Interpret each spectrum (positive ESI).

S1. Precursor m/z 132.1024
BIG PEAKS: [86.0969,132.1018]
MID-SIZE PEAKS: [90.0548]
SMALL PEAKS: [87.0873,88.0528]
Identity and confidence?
C6H14NO2+; most likely C6H13NO2 as [M+H]+. No structure assigned. Class: Carboxylic acids and derivatives. Retention time: 683 s.
Chance of each structure for C6H13NO2 [M+H]+: 0.30 Isoleucine, CCC(C)C(N)C(=O)O; 0.05 Leucine, CC(C)CC(N)C(=O)O; 0.03 3-aminopentan-3-yl formate, CCC(N)(CC)OC=O; 0.62 none of these
Assigned peaks: 132.1018: C6H14NO2+ precursor; 90.0548: C3H8NO2+; 86.0969: C5H12N+

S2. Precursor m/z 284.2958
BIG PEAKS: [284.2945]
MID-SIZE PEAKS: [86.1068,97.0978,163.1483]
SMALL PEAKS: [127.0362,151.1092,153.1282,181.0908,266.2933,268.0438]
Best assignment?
Tentative composition C18H38NO+. A better scan would help confirm this. Retention time: 680 s.

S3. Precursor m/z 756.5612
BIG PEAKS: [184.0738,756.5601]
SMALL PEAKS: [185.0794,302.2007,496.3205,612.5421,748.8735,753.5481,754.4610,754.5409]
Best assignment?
Tentatively the lipid PC 34:3 (C42H78NO8P, [M+H]+). A better scan would help confirm this. Retention time: 703 s.
Assigned peaks: 756.5601: C42H79NO8P+ precursor; 496.3205: C27H47NO5P+

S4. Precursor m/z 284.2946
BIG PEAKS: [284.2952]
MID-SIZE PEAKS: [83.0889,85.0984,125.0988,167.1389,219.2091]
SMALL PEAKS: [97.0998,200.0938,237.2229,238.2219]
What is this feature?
Tentative composition C18H38NO+. Retention time: 684 s.

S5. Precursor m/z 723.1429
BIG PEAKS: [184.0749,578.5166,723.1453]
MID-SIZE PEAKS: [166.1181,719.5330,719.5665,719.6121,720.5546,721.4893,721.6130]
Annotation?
No confident match or formula. Retention time: 722 s.

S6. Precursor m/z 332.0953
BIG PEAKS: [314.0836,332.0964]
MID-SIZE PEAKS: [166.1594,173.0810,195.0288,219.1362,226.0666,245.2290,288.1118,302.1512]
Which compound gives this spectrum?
The ion is C11H19NNaO9+. Another ion of the same compound would help confirm this. Retention time: 682 s.

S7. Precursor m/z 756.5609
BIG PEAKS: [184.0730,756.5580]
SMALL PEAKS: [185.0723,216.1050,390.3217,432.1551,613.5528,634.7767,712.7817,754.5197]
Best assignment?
Tentatively the lipid PC 34:3 (C42H78NO8P, [M+H]+). A better scan would help confirm this. Retention time: 701 s.
Assigned peaks: 756.5580: C42H79NO8P+ precursor; 390.3217: C21H44NO5+; 184.0730: C5H15NO4P+

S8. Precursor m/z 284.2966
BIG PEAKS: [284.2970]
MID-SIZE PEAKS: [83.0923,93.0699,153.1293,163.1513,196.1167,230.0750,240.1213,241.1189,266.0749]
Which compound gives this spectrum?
Tentative composition C18H38NO+. A better scan would help confirm this. Retention time: 679 s.

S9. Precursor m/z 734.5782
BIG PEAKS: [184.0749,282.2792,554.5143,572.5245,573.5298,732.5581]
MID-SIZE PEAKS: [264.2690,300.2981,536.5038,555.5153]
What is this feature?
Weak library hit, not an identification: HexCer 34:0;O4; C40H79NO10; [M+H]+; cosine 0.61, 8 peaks. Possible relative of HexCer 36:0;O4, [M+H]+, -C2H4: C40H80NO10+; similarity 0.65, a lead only. Losses from the precursor: C6H10O5 to 572.5245, C6H12O6 to 554.5143. Retention time: 699 s.

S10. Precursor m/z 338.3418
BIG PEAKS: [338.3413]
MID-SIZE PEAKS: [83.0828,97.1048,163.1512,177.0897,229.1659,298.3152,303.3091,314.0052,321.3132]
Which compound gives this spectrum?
Tentative composition C22H44NO+. Retention time: 678 s.

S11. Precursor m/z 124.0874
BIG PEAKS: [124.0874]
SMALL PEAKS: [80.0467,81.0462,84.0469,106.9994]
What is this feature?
Tentative composition C6H10N3+. Retention time: 680 s.

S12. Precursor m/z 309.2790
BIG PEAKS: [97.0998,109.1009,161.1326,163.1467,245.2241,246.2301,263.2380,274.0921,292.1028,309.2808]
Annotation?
The ion is C20H37O2+. Retention time: 694 s.
Assigned peaks: 309.2808: C20H37O2+ precursor; 263.2380: C18H31O+; 245.2241: C18H29+; 163.1467: C12H19+; 161.1326: C12H17+; 109.1009: C8H13+; 97.0998: C7H13+

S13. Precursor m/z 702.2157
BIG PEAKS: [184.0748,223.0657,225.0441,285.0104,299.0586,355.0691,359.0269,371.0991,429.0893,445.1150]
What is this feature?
Reads as siloxane background ion. Retention time: 724 s.

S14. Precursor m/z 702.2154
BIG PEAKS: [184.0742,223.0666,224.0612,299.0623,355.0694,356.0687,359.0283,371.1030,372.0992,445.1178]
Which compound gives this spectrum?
Reads as siloxane background ion. A better scan would help confirm this. Retention time: 728 s.

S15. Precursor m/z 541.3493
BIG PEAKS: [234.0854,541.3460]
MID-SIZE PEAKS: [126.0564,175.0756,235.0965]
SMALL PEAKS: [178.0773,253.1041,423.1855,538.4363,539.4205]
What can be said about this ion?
Fragments with one fitting formula: 126.0564 C6H8NO2+. Retention time: 687 s.

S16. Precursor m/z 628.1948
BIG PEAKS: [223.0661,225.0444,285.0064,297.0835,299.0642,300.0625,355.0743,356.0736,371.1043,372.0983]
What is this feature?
Reads as siloxane background ion. Retention time: 678 s.

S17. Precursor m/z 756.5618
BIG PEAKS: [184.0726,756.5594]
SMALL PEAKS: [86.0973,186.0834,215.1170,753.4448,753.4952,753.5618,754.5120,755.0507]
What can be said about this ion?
C42H79NO8P+; most likely C42H78NO8P as [M+H]+. No structure assigned. A better scan would help confirm this. Retention time: 702 s.
Assigned peaks: 756.5594: C42H79NO8P+ precursor; 184.0726: C5H15NO4P+; 86.0973: C5H12N+

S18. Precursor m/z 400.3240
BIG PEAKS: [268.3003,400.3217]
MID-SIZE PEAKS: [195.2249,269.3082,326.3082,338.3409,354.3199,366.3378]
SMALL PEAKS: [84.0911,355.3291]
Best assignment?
C23H46NO2S+; most likely C23H45NO2S as [M+H]+. No structure assigned. Retention time: 685 s.
Assigned peaks: 400.3217: C23H46NO2S+ precursor; 366.3378: C23H44NO2+; 354.3199: C22H44NS+; 338.3409: C22H44NO+; 326.3082: C20H40NO2+; 268.3003: C18H38N+

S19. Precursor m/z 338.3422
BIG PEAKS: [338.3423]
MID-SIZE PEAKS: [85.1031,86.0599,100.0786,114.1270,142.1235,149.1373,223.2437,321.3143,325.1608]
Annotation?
Probably FA 22:1 amide, C22H43NO, as [M+H]+. Retention time: 677 s.

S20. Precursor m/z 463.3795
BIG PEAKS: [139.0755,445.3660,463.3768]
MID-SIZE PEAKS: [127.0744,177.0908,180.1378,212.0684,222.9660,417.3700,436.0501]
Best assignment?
The ion is C29H51O4+. A better scan would help confirm this. Retention time: 707 s.

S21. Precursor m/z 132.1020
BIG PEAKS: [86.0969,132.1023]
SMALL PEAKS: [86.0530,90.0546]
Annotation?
C6H14NO2+; most likely C6H13NO2 as [M+H]+. No structure assigned. Retention time: 709 s.
Chance of each structure for C6H13NO2 [M+H]+: 0.30 Isoleucine, CCC(C)C(N)C(=O)O; 0.05 Leucine, CC(C)CC(N)C(=O)O; 0.65 none of these
Assigned peaks: 132.1023: C6H14NO2+ precursor; 90.0546: C3H8NO2+; 86.0969: C5H12N+

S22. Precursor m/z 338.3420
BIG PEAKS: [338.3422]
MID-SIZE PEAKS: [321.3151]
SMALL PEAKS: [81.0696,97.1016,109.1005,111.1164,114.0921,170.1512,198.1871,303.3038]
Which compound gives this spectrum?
Tentatively the lipid FA 22:1 amide (C22H43NO, [M+H]+). Retention time: 682 s.
Assigned peaks: 338.3422: C22H44NO+ precursor; 321.3151: C22H41O+; 303.3038: C22H39+; 198.1871: C12H24NO+; 114.0921: C6H12NO+; 111.1164: C8H15+; 109.1005: C8H13+; 97.1016: C7H13+; 81.0696: C6H9+

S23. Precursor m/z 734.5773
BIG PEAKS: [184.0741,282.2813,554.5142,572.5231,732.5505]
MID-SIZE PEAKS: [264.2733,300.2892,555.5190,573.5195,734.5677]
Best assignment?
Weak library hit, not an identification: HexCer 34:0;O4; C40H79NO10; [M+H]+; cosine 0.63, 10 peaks. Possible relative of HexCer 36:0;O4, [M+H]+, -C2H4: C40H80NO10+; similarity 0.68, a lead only. Losses from the precursor: C6H10O5 to 572.5231, C6H12O6 to 554.5142. Retention time: 698 s.

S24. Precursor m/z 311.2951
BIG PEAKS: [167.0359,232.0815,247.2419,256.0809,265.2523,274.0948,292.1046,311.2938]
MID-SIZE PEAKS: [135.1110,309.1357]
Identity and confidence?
Tentative composition C20H39O2+. Retention time: 730 s.

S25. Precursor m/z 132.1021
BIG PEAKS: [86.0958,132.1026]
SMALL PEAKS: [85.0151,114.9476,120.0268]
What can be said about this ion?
C6H14NO2+; most likely C6H13NO2 as [M+H]+. No structure assigned. Class: Carboxylic acids and derivatives. Retention time: 688 s.
Chance of each structure for C6H13NO2 [M+H]+: 0.30 Isoleucine, CCC(C)C(N)C(=O)O; 0.05 Leucine, CC(C)CC(N)C(=O)O; 0.65 none of these
Assigned peaks: 132.1026: C6H14NO2+ precursor; 86.0958: C5H12N+

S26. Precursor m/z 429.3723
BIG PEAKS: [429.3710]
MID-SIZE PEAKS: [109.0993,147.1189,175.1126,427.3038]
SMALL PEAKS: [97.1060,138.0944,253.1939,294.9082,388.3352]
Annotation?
Tentative composition C29H49O2+. Retention time: 698 s.

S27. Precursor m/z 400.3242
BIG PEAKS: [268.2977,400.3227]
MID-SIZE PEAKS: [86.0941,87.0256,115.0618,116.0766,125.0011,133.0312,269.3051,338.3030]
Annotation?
C23H46NO2S+; most likely C23H45NO2S as [M+H]+. No structure assigned. A better scan would help confirm this. Retention time: 686 s.
Assigned peaks: 400.3227: C23H46NO2S+ precursor; 338.3030: C21H40NO2+; 268.2977: C18H38N+; 133.0312: C5H9O2S+; 87.0256: C4H7S+

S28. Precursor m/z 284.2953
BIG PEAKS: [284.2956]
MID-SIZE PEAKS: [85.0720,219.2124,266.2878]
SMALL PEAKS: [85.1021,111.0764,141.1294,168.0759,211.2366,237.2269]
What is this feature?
Tentative composition C18H38NO+. Retention time: 681 s.

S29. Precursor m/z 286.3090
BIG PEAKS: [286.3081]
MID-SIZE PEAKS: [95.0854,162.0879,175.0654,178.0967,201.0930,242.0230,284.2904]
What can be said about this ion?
The ion is C18H40NO+. A better scan would help confirm this. Retention time: 716 s.

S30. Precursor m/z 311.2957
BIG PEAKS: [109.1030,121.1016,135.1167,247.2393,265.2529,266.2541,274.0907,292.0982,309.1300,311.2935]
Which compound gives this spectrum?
The ion is C20H39O2+. A better scan would help confirm this. Some main peaks are unassigned, so the spectrum may be mixed. Retention time: 729 s.

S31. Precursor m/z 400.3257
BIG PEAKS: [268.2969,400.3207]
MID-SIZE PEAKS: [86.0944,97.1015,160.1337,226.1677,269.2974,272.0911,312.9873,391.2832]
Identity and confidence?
Tentative composition C23H46NO2S+. A better scan would help confirm this. Retention time: 687 s.

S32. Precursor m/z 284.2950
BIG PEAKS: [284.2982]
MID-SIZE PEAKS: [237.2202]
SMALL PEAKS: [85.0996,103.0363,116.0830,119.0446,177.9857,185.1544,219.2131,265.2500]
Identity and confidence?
Tentative composition C18H38NO+. Retention time: 685 s.

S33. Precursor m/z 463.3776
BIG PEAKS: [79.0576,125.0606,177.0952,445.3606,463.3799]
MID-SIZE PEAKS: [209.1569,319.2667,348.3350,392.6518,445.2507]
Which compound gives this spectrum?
The ion is C29H51O4+. A better scan would help confirm this. Some main peaks are unassigned, so the spectrum may be mixed. Retention time: 708 s.

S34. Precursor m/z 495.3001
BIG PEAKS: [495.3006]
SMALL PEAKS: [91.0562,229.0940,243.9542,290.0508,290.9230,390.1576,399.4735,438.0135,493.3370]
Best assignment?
The ion is C29H45NaO3P+. Another ion of the same compound would help confirm this. Retention time: 693 s.

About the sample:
Source: Mus musculus
MS platform: maXis
Preparation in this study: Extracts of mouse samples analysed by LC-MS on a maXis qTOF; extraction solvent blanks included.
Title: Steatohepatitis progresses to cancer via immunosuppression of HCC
